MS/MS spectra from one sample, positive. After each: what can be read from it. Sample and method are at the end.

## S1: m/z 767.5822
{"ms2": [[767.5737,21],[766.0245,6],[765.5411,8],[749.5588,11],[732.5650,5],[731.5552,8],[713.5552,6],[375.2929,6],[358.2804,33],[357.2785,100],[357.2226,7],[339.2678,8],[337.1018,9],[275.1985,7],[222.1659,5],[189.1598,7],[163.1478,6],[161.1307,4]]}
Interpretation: [M+H]+ of C48H78O7; probably CC(CCC(=O)OC(=O)CCC(C)C1CCC2C3C(O)CC4CC(O)CCC4(C)C3CCC12C)C1CCC2C3C(O)CC4CC(O)CCC4(C)C3CCC12C or a near isomer. Class: Steroids and steroid derivatives. Elutes at 8.1 min.
Peak assignments: 163.1478 C12H19+; 339.2678 C24H35O+; 357.2785 C24H37O2+; 767.5737 precursor
Chance of each structure for C48H78O7 [M+H]+: 0.14 CC(CCC(=O)OC1CCC2(C)C(C1)CC(O)C1C2CCC2(C)C(C(C)CCC(=O)O)CCC12)C1CCC2C3C(O)CC4CC(O)CCC4(C)C3CCC12C; 0.04 CC(CCC(=O)OC(=O)CCC(C)C1CCC2C3C(O)CC4CC(O)CCC4(C)C3CCC12C)C1CCC2C3C(O)CC4CC(O)CCC4(C)C3CCC12C; 0.82 none of these

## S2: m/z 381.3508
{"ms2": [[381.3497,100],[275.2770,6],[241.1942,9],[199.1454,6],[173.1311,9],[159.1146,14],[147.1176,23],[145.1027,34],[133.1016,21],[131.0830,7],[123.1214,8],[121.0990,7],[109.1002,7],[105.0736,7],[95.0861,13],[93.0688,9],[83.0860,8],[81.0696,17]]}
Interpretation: Tentative composition C28H45+. A better scan would help confirm this. Elutes at 8.1 min.

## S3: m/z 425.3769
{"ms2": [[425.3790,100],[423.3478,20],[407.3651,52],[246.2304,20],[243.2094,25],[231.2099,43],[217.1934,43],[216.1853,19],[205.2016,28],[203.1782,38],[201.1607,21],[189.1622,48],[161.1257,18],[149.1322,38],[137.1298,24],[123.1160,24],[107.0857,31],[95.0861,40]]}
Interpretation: Composition C30H49O+; not identified further. Elutes at 8.1 min.

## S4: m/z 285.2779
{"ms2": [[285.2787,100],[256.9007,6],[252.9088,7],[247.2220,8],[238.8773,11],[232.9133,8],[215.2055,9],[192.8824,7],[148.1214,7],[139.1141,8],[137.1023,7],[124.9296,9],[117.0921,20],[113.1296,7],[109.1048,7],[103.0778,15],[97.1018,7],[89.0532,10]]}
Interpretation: Tentative composition C18H37O2+. Elutes at 8.1 min.

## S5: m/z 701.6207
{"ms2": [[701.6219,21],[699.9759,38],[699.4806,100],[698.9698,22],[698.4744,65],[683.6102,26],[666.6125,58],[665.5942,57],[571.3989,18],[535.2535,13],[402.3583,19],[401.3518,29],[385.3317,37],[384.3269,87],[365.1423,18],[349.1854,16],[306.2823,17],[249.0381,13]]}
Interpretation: Tentative composition C44H81N2O4+. A better scan would help confirm this. Elutes at 8.2 min.

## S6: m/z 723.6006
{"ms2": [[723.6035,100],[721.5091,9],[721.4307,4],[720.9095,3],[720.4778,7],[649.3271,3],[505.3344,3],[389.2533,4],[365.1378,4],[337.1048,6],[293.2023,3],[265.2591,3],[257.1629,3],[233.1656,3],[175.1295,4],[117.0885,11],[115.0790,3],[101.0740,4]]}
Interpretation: Tentative composition C44H80N2NaO4+. This ion alone may not settle the call. Elutes at 8.2 min.

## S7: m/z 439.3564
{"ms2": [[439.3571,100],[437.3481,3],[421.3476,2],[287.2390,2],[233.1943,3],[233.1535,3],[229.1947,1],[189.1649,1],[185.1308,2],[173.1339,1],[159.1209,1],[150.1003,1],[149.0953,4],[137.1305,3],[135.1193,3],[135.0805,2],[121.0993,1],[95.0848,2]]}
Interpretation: Composition C30H47O2+; not identified further. Elutes at 8.2 min.

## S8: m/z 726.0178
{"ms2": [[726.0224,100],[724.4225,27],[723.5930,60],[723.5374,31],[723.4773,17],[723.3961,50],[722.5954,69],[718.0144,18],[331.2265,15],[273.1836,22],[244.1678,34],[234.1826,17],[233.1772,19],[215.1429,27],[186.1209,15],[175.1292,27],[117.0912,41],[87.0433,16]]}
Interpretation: Low-mass fragments fit 117.0912 C6H13O2+, 87.0433 C4H7O2+. Formula: undetermined. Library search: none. Elutes at 8.2 min.

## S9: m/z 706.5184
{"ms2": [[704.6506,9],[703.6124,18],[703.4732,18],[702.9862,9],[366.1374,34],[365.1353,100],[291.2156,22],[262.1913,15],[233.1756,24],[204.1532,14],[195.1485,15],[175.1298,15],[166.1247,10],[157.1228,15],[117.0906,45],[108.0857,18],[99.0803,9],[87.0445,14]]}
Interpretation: Low-mass fragments fit 99.0803 C6H11O+, 87.0445 C4H7O2+. Formula: undetermined. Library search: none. Elutes at 8.3 min.

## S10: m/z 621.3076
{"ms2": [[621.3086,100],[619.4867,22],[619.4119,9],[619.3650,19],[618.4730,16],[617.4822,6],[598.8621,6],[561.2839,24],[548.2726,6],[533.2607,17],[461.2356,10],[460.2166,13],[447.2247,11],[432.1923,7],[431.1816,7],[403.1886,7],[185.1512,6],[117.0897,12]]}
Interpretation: Tentative composition C37H41N4O5+. A better scan would help confirm this. Elutes at 8.3 min.

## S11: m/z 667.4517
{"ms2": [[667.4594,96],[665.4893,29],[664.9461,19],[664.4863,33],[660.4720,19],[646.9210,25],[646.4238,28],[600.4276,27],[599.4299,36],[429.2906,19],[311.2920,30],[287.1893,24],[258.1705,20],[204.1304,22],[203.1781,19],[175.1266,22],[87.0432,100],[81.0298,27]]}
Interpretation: Low-mass fragments fit 87.0432 C4H7O2+. Formula: undetermined. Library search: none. Elutes at 8.3 min.

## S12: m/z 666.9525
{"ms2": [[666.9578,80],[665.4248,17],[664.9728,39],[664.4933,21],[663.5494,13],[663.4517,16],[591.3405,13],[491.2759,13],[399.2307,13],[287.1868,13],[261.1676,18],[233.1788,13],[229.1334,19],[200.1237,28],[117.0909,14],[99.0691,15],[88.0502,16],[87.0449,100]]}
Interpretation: Low-mass fragments fit 117.0909 C6H13O2+. Formula: undetermined. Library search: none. Elutes at 8.3 min.

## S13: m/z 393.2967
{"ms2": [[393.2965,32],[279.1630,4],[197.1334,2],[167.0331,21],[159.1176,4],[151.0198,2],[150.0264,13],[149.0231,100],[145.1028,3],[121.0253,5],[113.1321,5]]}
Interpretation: C22H42NaO4+; most likely C22H42O4 as [M+Na]+. No structure assigned. Elutes at 8.3 min.

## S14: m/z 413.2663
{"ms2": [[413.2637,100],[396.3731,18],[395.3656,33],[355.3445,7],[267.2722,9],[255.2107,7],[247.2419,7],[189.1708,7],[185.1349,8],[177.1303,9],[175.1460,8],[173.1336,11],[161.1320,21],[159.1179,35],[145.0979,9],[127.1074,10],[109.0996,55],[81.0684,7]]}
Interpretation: Tentative composition C24H38NaO4+. A better scan would help confirm this. Elutes at 8.3 min.

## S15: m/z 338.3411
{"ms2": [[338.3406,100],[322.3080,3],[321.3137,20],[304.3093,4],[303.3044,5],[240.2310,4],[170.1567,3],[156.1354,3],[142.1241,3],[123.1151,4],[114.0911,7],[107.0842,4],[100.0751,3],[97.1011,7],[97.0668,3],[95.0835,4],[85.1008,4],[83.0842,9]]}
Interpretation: Likely the lipid FA 22:1 amide (C22H43NO, [M+H]+). A better scan would help confirm this. Elutes at 8.4 min.
Peak assignments: 85.1008 C6H13+; 97.1011 C7H13+; 100.0751 C5H10NO+; 114.0911 C6H12NO+; 240.2310 C15H30NO+ (C7H14 lost); 303.3044 C22H39+ (H2O + NH3 lost); 321.3137 C22H41O+ (NH3 lost); 338.3406 precursor

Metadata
Organism or sample type: Homo sapiens
Mass spectrometer: maXis
Study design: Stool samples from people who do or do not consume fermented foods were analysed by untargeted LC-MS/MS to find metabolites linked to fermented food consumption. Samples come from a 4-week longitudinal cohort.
Material: feces
Data set: Danone fermentation study
